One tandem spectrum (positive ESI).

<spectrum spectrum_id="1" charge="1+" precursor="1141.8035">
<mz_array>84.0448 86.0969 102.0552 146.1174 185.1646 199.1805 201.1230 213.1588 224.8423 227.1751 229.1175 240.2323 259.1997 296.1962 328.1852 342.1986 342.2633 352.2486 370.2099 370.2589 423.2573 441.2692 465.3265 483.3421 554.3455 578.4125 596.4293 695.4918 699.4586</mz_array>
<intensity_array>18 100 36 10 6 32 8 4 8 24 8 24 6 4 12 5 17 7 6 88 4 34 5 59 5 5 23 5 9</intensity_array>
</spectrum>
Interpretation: Fragments with one fitting formula: 146.1174 C7H16NO2+, 102.0552 C4H8NO2+, 86.0969 C5H12N+, 84.0448 C4H6NO+. Often a marker: 86.0969 (leucine or isoleucine immonium), 84.0448 (glutamate or glutamine fragment); isomers are possible. RT = 369 s

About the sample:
Source: Bacillus subtilis
Instrument: Q Exactive HF
Study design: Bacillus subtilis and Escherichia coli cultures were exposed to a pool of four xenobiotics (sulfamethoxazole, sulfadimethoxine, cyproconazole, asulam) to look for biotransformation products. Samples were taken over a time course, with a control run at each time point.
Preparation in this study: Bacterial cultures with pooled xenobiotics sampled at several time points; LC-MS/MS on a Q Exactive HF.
Method: Q Exactive HF
Time: time point 6
Data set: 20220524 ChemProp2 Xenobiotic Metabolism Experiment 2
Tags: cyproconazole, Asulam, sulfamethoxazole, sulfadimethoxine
